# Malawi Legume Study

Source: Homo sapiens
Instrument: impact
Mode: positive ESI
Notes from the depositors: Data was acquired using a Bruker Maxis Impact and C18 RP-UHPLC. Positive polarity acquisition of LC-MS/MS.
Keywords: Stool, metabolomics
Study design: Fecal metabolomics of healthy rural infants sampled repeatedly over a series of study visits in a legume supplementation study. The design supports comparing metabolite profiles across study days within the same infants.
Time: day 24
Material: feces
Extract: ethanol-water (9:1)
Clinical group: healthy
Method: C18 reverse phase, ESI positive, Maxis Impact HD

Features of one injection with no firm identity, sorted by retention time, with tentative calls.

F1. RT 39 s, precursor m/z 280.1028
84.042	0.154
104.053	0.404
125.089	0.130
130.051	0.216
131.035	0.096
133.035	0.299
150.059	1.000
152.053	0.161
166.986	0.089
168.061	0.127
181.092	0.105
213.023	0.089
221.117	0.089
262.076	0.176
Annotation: Tentative formulas, best first: C14H18NO3S+, score 0.08.

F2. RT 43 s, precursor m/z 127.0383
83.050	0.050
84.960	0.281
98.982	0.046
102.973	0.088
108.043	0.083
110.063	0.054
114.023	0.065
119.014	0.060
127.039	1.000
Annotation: Tentative composition C6H7O3+. This scan alone may not settle the call.

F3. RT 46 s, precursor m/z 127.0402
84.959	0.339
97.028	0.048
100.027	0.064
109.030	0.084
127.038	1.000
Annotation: Tentative composition C6H7O3+. This scan alone may not settle the call.

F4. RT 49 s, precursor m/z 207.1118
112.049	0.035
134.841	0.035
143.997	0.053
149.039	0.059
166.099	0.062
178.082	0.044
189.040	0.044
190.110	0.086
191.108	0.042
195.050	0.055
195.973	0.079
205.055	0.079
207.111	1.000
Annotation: Tentative composition C9H16N2NaO2+. This ion alone may not settle the call.

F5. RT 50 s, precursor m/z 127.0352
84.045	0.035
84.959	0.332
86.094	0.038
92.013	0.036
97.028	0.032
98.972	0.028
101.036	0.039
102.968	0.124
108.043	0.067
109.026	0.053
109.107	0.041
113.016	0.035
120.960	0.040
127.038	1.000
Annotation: Likely inorganic or metal-containing ion. This scan alone may not settle the call.

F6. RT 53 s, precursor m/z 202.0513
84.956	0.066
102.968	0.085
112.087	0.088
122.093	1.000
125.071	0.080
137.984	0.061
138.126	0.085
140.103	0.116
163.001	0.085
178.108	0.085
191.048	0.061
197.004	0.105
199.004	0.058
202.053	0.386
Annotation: Tentatively Cyclamate, O=S(=O)(O)NC1CCCCC1 or a related isomer (C6H13NO3S, [M+Na]+).
Possible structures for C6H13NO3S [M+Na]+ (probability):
- Cyclamate, O=S(=O)(O)NC1CCCCC1, p=34%
- something else, p=66%
Annotated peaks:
- 202.053 = C6H13NNaO3S+ precursor
- 122.093 = C6H13NNa+ (SO3 lost)

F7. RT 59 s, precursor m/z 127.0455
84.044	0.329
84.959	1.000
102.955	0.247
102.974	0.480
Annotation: Likely inorganic or metal-containing ion. This scan alone may not settle the call.

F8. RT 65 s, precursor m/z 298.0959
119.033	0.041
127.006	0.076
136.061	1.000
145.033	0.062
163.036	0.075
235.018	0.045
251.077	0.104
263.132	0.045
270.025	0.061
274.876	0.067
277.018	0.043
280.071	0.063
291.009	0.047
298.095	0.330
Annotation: C11H16N5O3S+; most likely C11H15N5O3S as [M+H]+. No structure assigned. This scan alone may not settle the call.
Annotated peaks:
- 298.095 = C11H16N5O3S+ precursor
- 145.033 = C6H9O2S+
- 136.061 = C5H6N5+

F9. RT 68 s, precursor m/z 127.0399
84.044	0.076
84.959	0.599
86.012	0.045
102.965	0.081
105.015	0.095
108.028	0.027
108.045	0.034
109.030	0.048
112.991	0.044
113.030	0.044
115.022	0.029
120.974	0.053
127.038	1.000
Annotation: Likely inorganic or metal-containing ion.

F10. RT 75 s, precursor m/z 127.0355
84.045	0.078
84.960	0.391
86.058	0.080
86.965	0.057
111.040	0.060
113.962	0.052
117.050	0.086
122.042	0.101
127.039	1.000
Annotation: Likely inorganic or metal-containing ion. This scan alone may not settle the call.

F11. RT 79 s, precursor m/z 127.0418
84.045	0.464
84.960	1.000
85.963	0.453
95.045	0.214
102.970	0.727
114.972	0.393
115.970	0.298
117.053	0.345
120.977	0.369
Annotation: Likely inorganic or metal-containing ion. This scan alone may not settle the call.

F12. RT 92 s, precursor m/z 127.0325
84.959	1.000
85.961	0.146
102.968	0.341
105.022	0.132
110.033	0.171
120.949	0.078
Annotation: Likely inorganic or metal-containing ion. This scan alone may not settle the call.

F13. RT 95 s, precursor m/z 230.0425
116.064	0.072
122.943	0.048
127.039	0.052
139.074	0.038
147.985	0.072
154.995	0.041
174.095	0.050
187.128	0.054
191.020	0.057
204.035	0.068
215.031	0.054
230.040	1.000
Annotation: Tentative composition C10H9NNaO4+. This ion alone may not settle the call.

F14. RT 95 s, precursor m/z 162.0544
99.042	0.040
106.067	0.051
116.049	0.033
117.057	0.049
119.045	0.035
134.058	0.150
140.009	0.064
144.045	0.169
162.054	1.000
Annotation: Ion formula C9H8NO2+; adduct and structure open. This scan alone may not settle the call.

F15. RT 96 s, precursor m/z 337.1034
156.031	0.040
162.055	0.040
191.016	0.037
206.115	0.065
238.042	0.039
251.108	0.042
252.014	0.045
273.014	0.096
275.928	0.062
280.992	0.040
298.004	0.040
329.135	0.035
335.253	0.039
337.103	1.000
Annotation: Tentative composition C19H17N2O2S+. This scan alone may not settle the call.

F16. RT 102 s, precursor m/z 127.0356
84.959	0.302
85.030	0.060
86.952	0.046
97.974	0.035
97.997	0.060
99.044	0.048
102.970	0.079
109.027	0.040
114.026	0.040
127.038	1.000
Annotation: Likely inorganic or metal-containing ion. This scan alone may not settle the call.

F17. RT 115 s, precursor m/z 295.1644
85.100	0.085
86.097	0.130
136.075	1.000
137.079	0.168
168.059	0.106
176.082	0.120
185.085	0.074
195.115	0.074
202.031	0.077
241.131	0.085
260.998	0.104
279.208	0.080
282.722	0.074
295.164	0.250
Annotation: Tentative composition C15H23N2O4+.
Annotated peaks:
- 295.164 = C15H23N2O4+ precursor
- 195.115 = C10H15N2O2+
- 136.075 = C8H10NO+
- 86.097 = C5H12N+
- 85.100 = C6H13+

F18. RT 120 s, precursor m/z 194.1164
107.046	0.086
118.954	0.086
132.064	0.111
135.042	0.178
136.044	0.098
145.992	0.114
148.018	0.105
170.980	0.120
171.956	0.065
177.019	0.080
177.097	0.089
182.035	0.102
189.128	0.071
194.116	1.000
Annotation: Tentative composition C11H16NO2+. This scan alone may not settle the call.

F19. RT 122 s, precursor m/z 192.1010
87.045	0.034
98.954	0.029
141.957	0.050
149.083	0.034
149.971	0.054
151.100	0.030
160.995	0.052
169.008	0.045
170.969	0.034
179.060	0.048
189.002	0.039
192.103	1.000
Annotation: Ion formula C11H14NO2+; adduct and structure open. This scan alone may not settle the call.

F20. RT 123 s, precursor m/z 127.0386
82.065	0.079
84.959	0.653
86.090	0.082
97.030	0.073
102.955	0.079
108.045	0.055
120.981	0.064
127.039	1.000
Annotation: Ion formula C6H7O3+; adduct and structure open. This scan alone may not settle the call.

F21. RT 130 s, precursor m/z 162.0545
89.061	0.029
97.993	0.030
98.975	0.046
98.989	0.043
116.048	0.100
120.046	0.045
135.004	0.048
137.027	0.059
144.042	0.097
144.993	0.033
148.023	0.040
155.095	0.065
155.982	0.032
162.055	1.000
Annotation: Tentative composition C9H8NO2+. This scan alone may not settle the call.

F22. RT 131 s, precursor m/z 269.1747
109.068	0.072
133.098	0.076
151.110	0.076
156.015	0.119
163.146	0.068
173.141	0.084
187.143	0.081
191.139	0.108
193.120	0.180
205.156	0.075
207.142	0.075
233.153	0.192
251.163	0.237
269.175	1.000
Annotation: C15H25O4+; most likely C15H24O4 as [M+H]+. No structure assigned.

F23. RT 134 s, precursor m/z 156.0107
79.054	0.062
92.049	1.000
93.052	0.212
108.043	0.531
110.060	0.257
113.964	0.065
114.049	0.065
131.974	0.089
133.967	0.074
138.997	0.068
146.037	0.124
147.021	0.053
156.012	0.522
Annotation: Likely Sulfanilic acid, Nc1ccc(S(=O)(=O)O)cc1 (C6H7NO3S, [M+H-H2O]+). This scan alone may not settle the call.
Possible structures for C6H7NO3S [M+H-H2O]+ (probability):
- Sulfanilic acid, Nc1ccc(S(=O)(=O)O)cc1, p=72%
- Aniline-2-sulfonic acid, Nc1ccccc1S(=O)(=O)O, p=3%
- something else, p=25%
Annotated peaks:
- 156.012 = C6H6NO2S+ precursor
- 113.964 = C3NO2S+ (C3H6 lost)
- 108.043 = C6H6NO+ (OS lost)
- 92.049 = C6H6N+ (*c1ccc(N)cc1)

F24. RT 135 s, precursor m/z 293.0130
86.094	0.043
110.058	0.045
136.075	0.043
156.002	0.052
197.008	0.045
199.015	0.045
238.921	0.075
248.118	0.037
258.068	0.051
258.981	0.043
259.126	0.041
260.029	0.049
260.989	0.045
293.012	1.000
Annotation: Tentative composition C9H10N4NaO2S2+. This scan alone may not settle the call.

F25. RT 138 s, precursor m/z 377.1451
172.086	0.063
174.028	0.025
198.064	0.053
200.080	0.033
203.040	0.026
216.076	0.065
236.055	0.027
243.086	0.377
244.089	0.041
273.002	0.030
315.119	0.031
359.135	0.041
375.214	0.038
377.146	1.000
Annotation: [M+H]+ of C17H20N4O6; best candidate, uncertain: Riboflavin, Cc1cc2nc3c(=O)[nH]c(=O)nc-3n(CC(O)C(O)C(O)CO)c2cc1C. Class: Pteridines and derivatives.
Possible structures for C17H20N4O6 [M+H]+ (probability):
- Riboflavin, Cc1cc2nc3c(=O)[nH]c(=O)nc-3n(CC(O)C(O)C(O)CO)c2cc1C, p=69%
- Cc1cc2nc(-c3nnco3)c(=O)n(CC(O)C(O)C(O)CO)c2cc1C, p=8%
- Cc1cc2nc3[nH]c(=O)n(CC(O)C(O)C(O)CO)c(=O)c3nc2cc1C, p=5%
- Cc1cccc2c1nc1c(=O)n(C)c(=O)nc-1n2CC(O)C(O)C(O)CO, p=4%
- something else, p=14%
Annotated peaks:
- 377.146 = C17H21N4O6+ precursor
- 359.135 = C17H19N4O5+ (H2O lost)
- 236.055 = C11H10NO5+
- 216.076 = C11H10N3O2+
- 203.040 = C5H7N4O5+
- 200.080 = C11H10N3O+
- 172.086 = C10H10N3+

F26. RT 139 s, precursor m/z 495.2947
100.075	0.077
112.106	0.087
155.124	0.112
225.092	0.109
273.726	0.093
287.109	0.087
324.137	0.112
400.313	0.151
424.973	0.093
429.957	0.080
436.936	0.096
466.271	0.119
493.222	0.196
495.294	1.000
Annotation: Ion formula C28H39N4O4+; adduct and structure open. This scan alone may not settle the call.

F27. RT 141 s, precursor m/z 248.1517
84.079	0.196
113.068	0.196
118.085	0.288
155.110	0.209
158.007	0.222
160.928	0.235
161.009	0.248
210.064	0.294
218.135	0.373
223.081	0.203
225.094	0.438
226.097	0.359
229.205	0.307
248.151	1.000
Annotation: Tentative composition C11H22NO5+. This scan alone may not settle the call. Some main peaks are unassigned, so the spectrum may be mixed.

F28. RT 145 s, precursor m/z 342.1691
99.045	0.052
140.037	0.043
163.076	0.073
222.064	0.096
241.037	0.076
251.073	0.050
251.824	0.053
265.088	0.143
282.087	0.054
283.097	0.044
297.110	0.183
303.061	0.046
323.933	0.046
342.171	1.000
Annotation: Tentative composition C20H24NO4+.

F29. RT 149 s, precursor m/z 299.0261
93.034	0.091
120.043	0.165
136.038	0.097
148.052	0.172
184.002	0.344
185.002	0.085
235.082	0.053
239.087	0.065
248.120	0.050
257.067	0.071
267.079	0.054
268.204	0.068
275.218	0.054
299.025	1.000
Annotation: C10H11N4O3S2+; most likely C10H10N4O3S2 as [M+H]+. No structure assigned. This scan alone may not settle the call.
Possible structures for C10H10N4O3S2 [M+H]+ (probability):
- Cc1nnc(NS(=O)(=O)c2ccc(NC=O)cc2)s1 (in silico), p=8%
- 4-[(5-methyl-1,3,4-thiadiazol-2-yl)sulfamoyl]benzamide, Cc1nnc(NS(=O)(=O)c2ccc(C(N)=O)cc2)s1, p=4%
- something else, p=88%
Annotated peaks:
- 299.025 = C10H11N4O3S2+ precursor
- 235.082 = C10H11N4O3+ (S2 lost)
- 185.002 = C6H5N2O3S+
- 136.038 = C7H6NO2+
- 93.034 = C6H5O+
